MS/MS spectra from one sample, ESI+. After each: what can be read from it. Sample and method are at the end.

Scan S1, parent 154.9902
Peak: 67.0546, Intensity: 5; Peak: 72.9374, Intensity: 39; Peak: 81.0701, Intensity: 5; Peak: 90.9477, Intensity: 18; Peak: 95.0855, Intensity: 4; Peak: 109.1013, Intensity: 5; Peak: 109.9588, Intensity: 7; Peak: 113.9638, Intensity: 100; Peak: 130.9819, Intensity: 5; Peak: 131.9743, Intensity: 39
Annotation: Likely inorganic or metal-containing ion. (p = 0.80). RT = 59 s

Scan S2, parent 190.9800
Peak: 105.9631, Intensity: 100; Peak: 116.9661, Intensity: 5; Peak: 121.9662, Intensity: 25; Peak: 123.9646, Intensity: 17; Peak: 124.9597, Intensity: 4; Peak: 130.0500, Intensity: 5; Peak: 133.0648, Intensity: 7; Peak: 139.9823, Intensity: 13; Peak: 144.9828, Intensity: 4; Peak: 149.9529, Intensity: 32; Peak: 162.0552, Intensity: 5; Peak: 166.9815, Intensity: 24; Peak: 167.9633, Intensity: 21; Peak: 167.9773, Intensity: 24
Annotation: Likely inorganic or metal-containing ion. (p = 0.80). RT = 60 s

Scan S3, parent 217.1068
Peak: 55.0548, Intensity: 9 C4H7+; Peak: 83.0493, Intensity: 16 C5H7O+; Peak: 89.0598, Intensity: 15 C4H9O2+; Peak: 95.0604, Intensity: 17; Peak: 101.0597, Intensity: 12 C5H9O2+; Peak: 111.0441, Intensity: 63 C6H7O2+; Peak: 121.0645, Intensity: 14 C8H9O+; Peak: 129.0550, Intensity: 20 C6H9O3+; Peak: 129.0701, Intensity: 16; Peak: 155.0704, Intensity: 98 C8H11O3+; Peak: 156.0742, Intensity: 9; Peak: 157.0262, Intensity: 45; Peak: 173.0811, Intensity: 97 C8H13O4+; Peak: 174.0849, Intensity: 11; Peak: 194.9436, Intensity: 77; Peak: 198.1124, Intensity: 14; Peak: 199.0979, Intensity: 13 C10H15O4+; Peak: 217.1069, Intensity: 100 precursor
Annotation: [M+H]+ of C10H16O5; a weak lead is Lactone G (AA-DEG), O=C1CCCCC(=O)OCCOCCO1 or something close to it. (p = 0.58). RT = 61 s.
Chance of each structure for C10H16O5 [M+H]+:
Lactone G (AA-DEG), O=C1CCCCC(=O)OCCOCCO1 (37%)
other (63%)

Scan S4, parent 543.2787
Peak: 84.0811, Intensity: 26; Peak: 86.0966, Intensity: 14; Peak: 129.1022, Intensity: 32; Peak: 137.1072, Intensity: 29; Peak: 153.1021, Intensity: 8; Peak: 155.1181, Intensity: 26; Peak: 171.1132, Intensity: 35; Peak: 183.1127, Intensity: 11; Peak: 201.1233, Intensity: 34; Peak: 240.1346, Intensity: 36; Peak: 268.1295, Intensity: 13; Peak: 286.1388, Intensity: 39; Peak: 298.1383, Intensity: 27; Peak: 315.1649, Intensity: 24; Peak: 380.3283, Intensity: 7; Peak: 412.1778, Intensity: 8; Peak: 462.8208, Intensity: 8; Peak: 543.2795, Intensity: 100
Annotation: Fragments with one fitting formula: 137.1072 C8H13N2+, 86.0966 C5H12N+, 84.0811 C5H10N+. Commonly read as 86.0966 (leucine or isoleucine immonium), 84.0811 (lysine or pipecolate immonium), though other structures fit. RT = 62 s

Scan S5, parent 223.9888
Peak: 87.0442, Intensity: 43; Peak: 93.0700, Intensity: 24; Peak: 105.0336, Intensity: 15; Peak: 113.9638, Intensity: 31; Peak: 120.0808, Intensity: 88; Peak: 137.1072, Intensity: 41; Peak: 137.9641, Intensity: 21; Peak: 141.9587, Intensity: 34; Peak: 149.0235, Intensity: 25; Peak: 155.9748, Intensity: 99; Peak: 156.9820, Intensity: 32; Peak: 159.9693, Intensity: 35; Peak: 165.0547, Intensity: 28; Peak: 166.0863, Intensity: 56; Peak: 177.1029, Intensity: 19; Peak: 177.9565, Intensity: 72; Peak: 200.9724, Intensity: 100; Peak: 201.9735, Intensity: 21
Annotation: Likely inorganic or metal-containing ion. (p = 0.80). RT = 63 s

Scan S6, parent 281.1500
Peak: 55.0549, Intensity: 27 C4H7+; Peak: 70.0655, Intensity: 10 C4H8N+; Peak: 81.0704, Intensity: 10 C6H9+; Peak: 84.0811, Intensity: 22 C5H10N+; Peak: 84.9599, Intensity: 25; Peak: 86.0966, Intensity: 10 C5H12N+; Peak: 87.0442, Intensity: 22 C4H7O2+; Peak: 101.0598, Intensity: 38 C5H9O2+; Peak: 136.0618, Intensity: 22 C4H10NO4+; Peak: 137.1075, Intensity: 29 C8H13N2+; Peak: 149.0241, Intensity: 22 C8H5O3+; Peak: 150.0270, Intensity: 24; Peak: 179.1180, Intensity: 29 C10H15N2O+; Peak: 180.1021, Intensity: 30 C10H14NO2+; Peak: 181.0979, Intensity: 12 C9H13N2O2+; Peak: 237.1600, Intensity: 58 C13H21N2O2+; Peak: 238.1659, Intensity: 27; Peak: 281.1508, Intensity: 100 precursor
Annotation: C14H21N2O4+; most likely C14H20N2O4 as [M+H]+. No structure assigned. A better scan would help confirm this. (p = 0.72). RT = 63 s

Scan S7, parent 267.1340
Peak: 55.0548, Intensity: 14 C4H7+; Peak: 70.0655, Intensity: 5 C4H8N+; Peak: 74.0604, Intensity: 14 C3H8NO+; Peak: 83.0494, Intensity: 7 C5H7O+; Peak: 98.9841, Intensity: 6; Peak: 101.0598, Intensity: 22 C5H9O2+; Peak: 120.0809, Intensity: 7 C8H10N+; Peak: 125.0712, Intensity: 5 C6H9N2O+; Peak: 166.0868, Intensity: 7 C9H12NO2+; Peak: 167.0816, Intensity: 81 C8H11N2O2+; Peak: 267.1339, Intensity: 100 precursor
Annotation: Tentative composition C13H19N2O4+. (p = 0.73). RT = 64 s

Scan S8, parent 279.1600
Peak: 57.0704, Intensity: 24 C4H9+; Peak: 70.0656, Intensity: 6; Peak: 84.0810, Intensity: 10; Peak: 84.9599, Intensity: 6; Peak: 149.0235, Intensity: 100 C8H5O3+; Peak: 150.0270, Intensity: 11; Peak: 167.0341, Intensity: 6 C8H7O4+; Peak: 175.0868, Intensity: 8; Peak: 176.0707, Intensity: 8; Peak: 180.1022, Intensity: 10; Peak: 213.9224, Intensity: 15; Peak: 235.1080, Intensity: 7; Peak: 235.1431, Intensity: 7
Annotation: C16H23O4+; most likely C16H22O4 as [M+H]+. No structure assigned. Class: Benzene and substituted derivatives. A better scan would help confirm this. (p = 0.84). RT = 65 s.
Chance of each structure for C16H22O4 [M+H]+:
Octyl hydrogen phthalate, CCCCCCCCOC(=O)c1ccccc1C(=O)O (9%)
Diisobutyl phthalate, CC(C)COC(=O)c1ccccc1C(=O)OCC(C)C (8%)
Dibutyl phthalate, CCCCOC(=O)c1ccccc1C(=O)OCCCC (7%)
1-O-butyl 2-O-tert-butyl benzene-1,2-dicarboxylate, CCCCOC(=O)c1ccccc1C(=O)OC(C)(C)C (4%)
other (72%)

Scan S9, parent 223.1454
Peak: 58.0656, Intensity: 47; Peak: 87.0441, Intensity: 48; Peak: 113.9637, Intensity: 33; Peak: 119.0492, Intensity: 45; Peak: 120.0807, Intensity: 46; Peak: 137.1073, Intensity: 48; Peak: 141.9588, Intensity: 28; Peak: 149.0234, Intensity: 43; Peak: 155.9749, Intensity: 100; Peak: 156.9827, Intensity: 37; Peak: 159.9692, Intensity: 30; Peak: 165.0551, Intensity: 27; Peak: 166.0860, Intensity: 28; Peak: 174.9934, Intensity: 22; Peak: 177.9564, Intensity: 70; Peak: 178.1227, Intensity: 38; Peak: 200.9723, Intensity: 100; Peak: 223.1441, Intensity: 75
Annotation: Tentative composition C12H19N2O2+. RT = 65 s

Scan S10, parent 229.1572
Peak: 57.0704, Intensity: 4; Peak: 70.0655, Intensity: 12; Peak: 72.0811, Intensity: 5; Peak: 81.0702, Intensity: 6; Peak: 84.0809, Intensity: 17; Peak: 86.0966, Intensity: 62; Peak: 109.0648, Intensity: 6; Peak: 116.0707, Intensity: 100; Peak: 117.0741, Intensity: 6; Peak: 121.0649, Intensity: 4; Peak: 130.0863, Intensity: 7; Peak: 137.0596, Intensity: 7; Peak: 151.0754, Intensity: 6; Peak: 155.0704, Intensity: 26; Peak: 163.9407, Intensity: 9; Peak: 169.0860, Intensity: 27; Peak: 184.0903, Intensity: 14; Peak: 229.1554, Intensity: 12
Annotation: Fragments with one fitting formula: 81.0702 C6H9+. RT = 67 s

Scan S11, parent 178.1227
Peak: 55.9349, Intensity: 5; Peak: 58.0656, Intensity: 18 C3H8N+; Peak: 59.0497, Intensity: 3 C3H7O+; Peak: 88.9685, Intensity: 3; Peak: 91.0543, Intensity: 9 C7H7+; Peak: 107.9505, Intensity: 2; Peak: 113.9638, Intensity: 3; Peak: 119.0492, Intensity: 41 C8H7O+; Peak: 120.0525, Intensity: 4; Peak: 125.9611, Intensity: 4; Peak: 128.9508, Intensity: 17; Peak: 135.9454, Intensity: 7; Peak: 146.9614, Intensity: 12; Peak: 149.0235, Intensity: 5; Peak: 153.9560, Intensity: 5; Peak: 155.9749, Intensity: 3; Peak: 158.9615, Intensity: 3; Peak: 178.1227, Intensity: 100 precursor
Annotation: [M]+ of C11H16NO; a weak lead is trimethyl(phenacyl)azanium, C[N+](C)(C)CC(=O)c1ccccc1 or something close to it. (p = 0.51). RT = 67 s.
Chance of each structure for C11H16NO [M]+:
trimethyl(phenacyl)azanium, C[N+](C)(C)CC(=O)c1ccccc1 (36%)
other (64%)

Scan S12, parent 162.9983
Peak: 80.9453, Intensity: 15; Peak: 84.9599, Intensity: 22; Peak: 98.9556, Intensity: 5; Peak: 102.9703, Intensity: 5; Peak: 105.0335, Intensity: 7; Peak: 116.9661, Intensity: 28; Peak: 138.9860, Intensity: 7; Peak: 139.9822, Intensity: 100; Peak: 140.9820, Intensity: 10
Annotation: Likely inorganic or metal-containing ion. (p = 0.80). RT = 68 s

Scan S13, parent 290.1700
Peak: 70.0656, Intensity: 14 C4H8N+; Peak: 72.0811, Intensity: 6 C4H10N+; Peak: 84.9598, Intensity: 13; Peak: 86.0966, Intensity: 59 C5H12N+; Peak: 90.9767, Intensity: 20; Peak: 116.0707, Intensity: 13 C5H10NO2+; Peak: 120.0808, Intensity: 100 C8H10N+; Peak: 130.0865, Intensity: 6 C6H12NO2+; Peak: 132.0659, Intensity: 14 C5H10NO3+; Peak: 158.0928, Intensity: 15 C6H12N3O2+; Peak: 173.1295, Intensity: 7 C8H17N2O2+; Peak: 174.9001, Intensity: 5; Peak: 175.1200, Intensity: 11; Peak: 192.9110, Intensity: 16; Peak: 233.1651, Intensity: 18; Peak: 248.9011, Intensity: 24; Peak: 266.9109, Intensity: 7; Peak: 279.0651, Intensity: 6
Annotation: C12H24N3O5+; most likely C12H23N3O5 as [M+H]+. No structure assigned. A better scan would help confirm this. (p = 0.85). RT = 68 s.
Chance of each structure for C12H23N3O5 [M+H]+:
Thr-Gly-Leu, CC(C)CC(NC(=O)CNC(=O)C(N)C(C)O)C(=O)O (23%)
Thr-Gly-Ile, CCC(C)C(NC(=O)CNC(=O)C(N)C(C)O)C(=O)O (10%)
other (67%)

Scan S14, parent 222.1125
Peak: 57.0703, Intensity: 7 C4H9+; Peak: 58.0656, Intensity: 35 C3H8N+; Peak: 70.0655, Intensity: 12 C4H8N+; Peak: 87.0443, Intensity: 12 C4H7O2+; Peak: 90.9768, Intensity: 15; Peak: 91.0542, Intensity: 11 C7H7+; Peak: 119.0492, Intensity: 35 C8H7O+; Peak: 123.0913, Intensity: 10; Peak: 135.0440, Intensity: 9 C8H7O2+; Peak: 137.1072, Intensity: 9; Peak: 149.0234, Intensity: 31 C8H5O3+; Peak: 153.1389, Intensity: 11; Peak: 163.0391, Intensity: 23 C9H7O3+; Peak: 163.0752, Intensity: 8 C10H11O2+; Peak: 177.0552, Intensity: 12 C10H9O3+; Peak: 178.1227, Intensity: 41 C11H16NO+; Peak: 199.9974, Intensity: 12; Peak: 222.1124, Intensity: 100 precursor
Annotation: C12H16NO3+; most likely C12H15NO3 as [M+H]+. No structure assigned. (p = 0.80). RT = 69 s

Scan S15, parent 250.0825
Peak: 59.0496, Intensity: 14 C3H7O+; Peak: 70.0656, Intensity: 11 C4H8N+; Peak: 84.0811, Intensity: 13; Peak: 84.9600, Intensity: 16; Peak: 86.0968, Intensity: 12; Peak: 95.0855, Intensity: 12; Peak: 114.1027, Intensity: 16; Peak: 134.0328, Intensity: 13; Peak: 150.0678, Intensity: 14; Peak: 152.0472, Intensity: 19; Peak: 160.0508, Intensity: 100 C8H6N3O+; Peak: 161.0963, Intensity: 63; Peak: 162.1002, Intensity: 15; Peak: 208.9442, Intensity: 18; Peak: 226.9545, Intensity: 16; Peak: 232.0722, Intensity: 35 C11H10N3O3+; Peak: 232.9284, Intensity: 20; Peak: 250.0831, Intensity: 60 precursor
Annotation: Tentative composition C11H12N3O4+. (p = 0.53). RT = 69 s

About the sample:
Sample origin: Rattus norvegicus
MS platform: Q Exactive
Preparation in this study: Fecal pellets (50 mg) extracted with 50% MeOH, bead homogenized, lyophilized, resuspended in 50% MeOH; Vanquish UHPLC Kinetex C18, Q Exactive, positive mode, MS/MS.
Material: feces
Study: ONR RatStudy
